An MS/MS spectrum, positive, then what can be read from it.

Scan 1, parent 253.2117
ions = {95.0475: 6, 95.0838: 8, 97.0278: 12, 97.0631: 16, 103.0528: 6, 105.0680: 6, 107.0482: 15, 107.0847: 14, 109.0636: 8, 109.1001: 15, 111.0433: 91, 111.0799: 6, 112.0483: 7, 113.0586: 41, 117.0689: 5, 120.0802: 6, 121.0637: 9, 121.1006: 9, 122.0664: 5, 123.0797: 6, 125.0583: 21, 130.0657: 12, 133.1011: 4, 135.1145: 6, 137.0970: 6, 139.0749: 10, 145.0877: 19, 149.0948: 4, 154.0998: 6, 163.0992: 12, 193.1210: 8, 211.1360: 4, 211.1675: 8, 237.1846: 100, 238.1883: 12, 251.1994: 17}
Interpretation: Tentative composition C16H29O2+. This scan alone may not settle the call. Estimated probability 0.77. Elutes at 610 s.
Peaks: 95.0475 = C6H7O+; 95.0838 = C7H11+; 97.0278 = C5H5O2+; 97.0631 = C6H9O+; 103.0528 = C8H7+; 105.0680 = C8H9+; 107.0482 = C7H7O+; 107.0847 = C8H11+; 109.0636 = C7H9O+; 109.1001 = C8H13+; 111.0433 = C6H7O2+; 111.0799 = C7H11O+; 113.0586 = C6H9O2+; 117.0689 = C9H9+; 121.0637 = C8H9O+; 121.1006 = C9H13+; 123.0797 = C8H11O+; 125.0583 = C7H9O2+; 133.1011 = C10H13+; 135.1145 = C10H15+; 137.0970 = C9H13O+; 139.0749 = C8H11O2+; 211.1675 = C13H23O2+ (C3H6 lost); 237.1846 = C15H25O2+ (CH4 lost)

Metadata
Sample origin: Photorhabdus or Xenorhabdus
MS platform: impact
Preparation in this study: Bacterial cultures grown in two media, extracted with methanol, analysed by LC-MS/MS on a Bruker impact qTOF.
Method: Bruker impact qTOF LC-MS/MS
Extract: methanol
Material: bacterial culture extract
Study: PhotoXeno Thai screen
